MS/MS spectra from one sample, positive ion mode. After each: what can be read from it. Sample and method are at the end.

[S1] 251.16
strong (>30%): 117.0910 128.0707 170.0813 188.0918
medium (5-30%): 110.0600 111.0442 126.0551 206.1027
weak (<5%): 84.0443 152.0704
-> By mass alone: 117.0910 C6H13O2+. Eluted at 49 s.

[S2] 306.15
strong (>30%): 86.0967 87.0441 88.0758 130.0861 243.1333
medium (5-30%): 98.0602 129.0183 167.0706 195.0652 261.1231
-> By mass alone: 98.0602 C5H8NO+, 88.0758 C4H10NO+, 87.0441 C4H7O2+, 86.0967 C5H12N+. Eluted at 133 s.

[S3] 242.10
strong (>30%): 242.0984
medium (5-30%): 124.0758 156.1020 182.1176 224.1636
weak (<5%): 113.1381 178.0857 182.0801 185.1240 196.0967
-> By mass alone: 156.1020 C8H14NO2+. Eluted at 91 s.

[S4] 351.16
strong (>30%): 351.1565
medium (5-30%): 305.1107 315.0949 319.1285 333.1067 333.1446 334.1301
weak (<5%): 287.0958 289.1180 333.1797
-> Unassigned. Eluted at 133 s.

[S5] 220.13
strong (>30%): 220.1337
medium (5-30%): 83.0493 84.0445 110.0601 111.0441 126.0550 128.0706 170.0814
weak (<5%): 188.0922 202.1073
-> By mass alone: 128.0706 C6H10NO2+, 126.0550 C6H8NO2+, 111.0441 C6H7O2+, 110.0601 C6H8NO+, 84.0445 C4H6NO+, 83.0493 C5H7O+. Eluted at 42 s.

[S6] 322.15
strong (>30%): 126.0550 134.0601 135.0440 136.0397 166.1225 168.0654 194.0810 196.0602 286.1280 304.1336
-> By mass alone: 126.0550 C6H8NO2+. Eluted at 102 s.

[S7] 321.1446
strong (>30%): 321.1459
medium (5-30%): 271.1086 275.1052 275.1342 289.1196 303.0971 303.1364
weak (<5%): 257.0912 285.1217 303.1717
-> No confident match or formula. Eluted at 159 s.

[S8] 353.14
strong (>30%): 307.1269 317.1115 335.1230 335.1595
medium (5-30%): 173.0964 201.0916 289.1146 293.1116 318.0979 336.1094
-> Reads as metal adduct ion. Eluted at 160 s.

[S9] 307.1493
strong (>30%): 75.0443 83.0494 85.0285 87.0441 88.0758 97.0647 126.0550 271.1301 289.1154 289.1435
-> By mass alone: 126.0550 C6H8NO2+, 97.0647 C6H9O+, 88.0758 C4H10NO+, 87.0441 C4H7O2+, 85.0285 C4H5O2+, 83.0494 C5H7O+, 75.0443 C3H7O2+. Eluted at 53 s.

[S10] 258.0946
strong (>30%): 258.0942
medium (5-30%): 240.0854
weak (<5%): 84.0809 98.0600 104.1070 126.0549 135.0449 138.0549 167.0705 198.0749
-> By mass alone: 104.1070 C5H14NO+, 98.0600 C5H8NO+, 84.0809 C5H10N+. Eluted at 57 s.

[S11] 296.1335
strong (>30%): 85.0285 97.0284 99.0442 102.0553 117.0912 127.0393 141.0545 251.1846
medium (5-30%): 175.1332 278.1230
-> By mass alone: 127.0393 C6H7O3+, 117.0912 C6H13O2+, 102.0553 C4H8NO2+, 99.0442 C5H7O2+, 97.0284 C5H5O2+, 85.0285 C4H5O2+. Eluted at 56 s.

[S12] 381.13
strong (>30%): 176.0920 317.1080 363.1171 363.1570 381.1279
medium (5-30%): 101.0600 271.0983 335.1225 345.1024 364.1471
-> By mass alone: 101.0600 C5H9O2+. Eluted at 132 s.

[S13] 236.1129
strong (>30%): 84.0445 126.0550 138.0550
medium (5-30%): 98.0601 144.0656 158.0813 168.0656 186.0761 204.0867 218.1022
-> By mass alone: 158.0813 C7H12NO3+, 144.0656 C6H10NO3+, 98.0601 C5H8NO+, 84.0445 C4H6NO+. Eluted at 53 s.

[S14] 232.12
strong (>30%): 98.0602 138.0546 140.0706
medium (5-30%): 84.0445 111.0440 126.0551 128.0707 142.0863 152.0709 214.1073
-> By mass alone: 142.0863 C7H12NO2+, 128.0707 C6H10NO2+, 126.0551 C6H8NO2+, 98.0602 C5H8NO+, 84.0445 C4H6NO+. Eluted at 80 s.

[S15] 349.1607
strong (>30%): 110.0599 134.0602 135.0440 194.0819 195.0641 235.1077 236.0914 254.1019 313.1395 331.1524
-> By mass alone: 110.0599 C6H8NO+. Eluted at 58 s.

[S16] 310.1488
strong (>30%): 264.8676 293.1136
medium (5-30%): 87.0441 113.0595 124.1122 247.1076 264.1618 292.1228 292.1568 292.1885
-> By mass alone: 124.1122 C8H14N+, 87.0441 C4H7O2+. Eluted at 93 s.

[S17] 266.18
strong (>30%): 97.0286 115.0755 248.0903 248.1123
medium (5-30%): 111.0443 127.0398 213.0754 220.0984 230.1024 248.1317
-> Unknown. Eluted at 46 s.

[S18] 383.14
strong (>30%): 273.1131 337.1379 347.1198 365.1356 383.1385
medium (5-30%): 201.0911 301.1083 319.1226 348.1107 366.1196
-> Unknown. Eluted at 146 s.

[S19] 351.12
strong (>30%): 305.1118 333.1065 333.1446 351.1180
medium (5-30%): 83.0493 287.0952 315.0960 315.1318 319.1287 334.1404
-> By mass alone: 83.0493 C5H7O+. Eluted at 122 s.

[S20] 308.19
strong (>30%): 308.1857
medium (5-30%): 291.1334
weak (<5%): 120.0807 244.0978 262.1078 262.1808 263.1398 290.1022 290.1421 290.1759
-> By mass alone: 120.0807 C8H10N+. Eluted at 163 s.

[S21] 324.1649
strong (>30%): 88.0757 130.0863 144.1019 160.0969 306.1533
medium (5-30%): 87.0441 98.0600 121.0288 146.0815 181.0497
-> By mass alone: 160.0969 C7H14NO3+, 146.0815 C6H12NO3+, 144.1019 C7H14NO2+, 130.0863 C6H12NO2+, 98.0600 C5H8NO+, 88.0757 C4H10NO+, 87.0441 C4H7O2+. Eluted at 40 s.

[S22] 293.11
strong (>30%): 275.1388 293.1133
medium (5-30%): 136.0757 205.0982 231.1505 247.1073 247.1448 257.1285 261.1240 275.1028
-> By mass alone: 136.0757 C8H10NO+. Eluted at 154 s.

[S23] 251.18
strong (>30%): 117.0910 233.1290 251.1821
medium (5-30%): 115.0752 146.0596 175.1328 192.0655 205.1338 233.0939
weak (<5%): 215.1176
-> By mass alone: 117.0910 C6H13O2+. Eluted at 112 s.

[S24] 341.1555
strong (>30%): 84.0446 162.0762
medium (5-30%): 126.0552 144.0654 161.0922 180.0862 219.9849 234.9613 322.9359 341.1560
-> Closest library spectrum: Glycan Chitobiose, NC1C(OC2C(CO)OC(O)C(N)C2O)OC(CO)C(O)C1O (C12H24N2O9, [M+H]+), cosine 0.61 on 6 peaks; too weak to name it. By mass alone: 161.0922 C6H13N2O3+, 144.0654 C6H10NO3+, 126.0552 C6H8NO2+, 84.0446 C4H6NO+. Eluted at 34 s.

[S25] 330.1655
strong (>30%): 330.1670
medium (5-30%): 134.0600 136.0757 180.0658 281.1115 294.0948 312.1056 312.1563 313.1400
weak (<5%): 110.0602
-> By mass alone: 136.0757 C8H10NO+, 110.0602 C6H8NO+. Eluted at 54 s.

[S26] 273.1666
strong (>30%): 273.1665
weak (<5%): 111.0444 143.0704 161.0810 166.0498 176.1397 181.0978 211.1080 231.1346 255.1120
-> No annotation. Eluted at 103 s.

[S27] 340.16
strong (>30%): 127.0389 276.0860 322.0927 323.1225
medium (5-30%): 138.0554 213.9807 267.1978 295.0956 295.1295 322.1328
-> By mass alone: 138.0554 C7H8NO2+, 127.0389 C6H7O3+. Eluted at 84 s.

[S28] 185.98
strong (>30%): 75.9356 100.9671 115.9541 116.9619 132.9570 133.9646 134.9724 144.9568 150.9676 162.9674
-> Reads as inorganic or metal-containing ion. Eluted at 34 s.

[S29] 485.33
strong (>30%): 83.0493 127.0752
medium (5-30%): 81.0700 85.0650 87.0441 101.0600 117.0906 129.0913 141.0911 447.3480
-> By mass alone: 141.0911 C8H13O2+, 129.0913 C7H13O2+, 101.0600 C5H9O2+, 87.0441 C4H7O2+, 85.0650 C5H9O+, 83.0493 C5H7O+, 81.0700 C6H9+. Eluted at 62 s.

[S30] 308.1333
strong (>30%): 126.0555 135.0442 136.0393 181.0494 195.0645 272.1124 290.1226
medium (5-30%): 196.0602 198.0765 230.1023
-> By mass alone: 126.0555 C6H8NO2+. Eluted at 55 s.

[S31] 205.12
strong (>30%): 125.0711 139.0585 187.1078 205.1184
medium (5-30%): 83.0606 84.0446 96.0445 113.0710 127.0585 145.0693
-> By mass alone: 113.0710 C5H9N2O+, 84.0446 C4H6NO+, 83.0606 C4H7N2+. Eluted at 38 s.

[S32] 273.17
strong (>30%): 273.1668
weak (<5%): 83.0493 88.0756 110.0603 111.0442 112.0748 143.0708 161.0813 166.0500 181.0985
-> By mass alone: 143.0708 C7H11O3+, 111.0442 C6H7O2+, 110.0603 C6H8NO+, 88.0756 C4H10NO+, 83.0493 C5H7O+. Eluted at 68 s.

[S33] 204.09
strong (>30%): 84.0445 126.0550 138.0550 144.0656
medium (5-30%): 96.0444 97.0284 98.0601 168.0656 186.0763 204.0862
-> By mass alone: 138.0550 C7H8NO2+, 98.0601 C5H8NO+, 96.0444 C5H6NO+, 84.0445 C4H6NO+. Eluted at 39 s.

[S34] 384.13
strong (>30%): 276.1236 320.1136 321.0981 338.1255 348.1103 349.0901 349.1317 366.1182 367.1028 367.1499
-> No confident match or formula. Eluted at 164 s.

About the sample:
Source given for the study: environmental samples
Mass spectrometer: Q Exactive
Preparation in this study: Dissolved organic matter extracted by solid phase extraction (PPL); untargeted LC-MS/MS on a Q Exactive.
Setting: coral reef incubation experiment
Extract: solid phase extraction PPL
Material: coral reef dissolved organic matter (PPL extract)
Project: Coral reef DOM - REACTOME Hawaii 2017
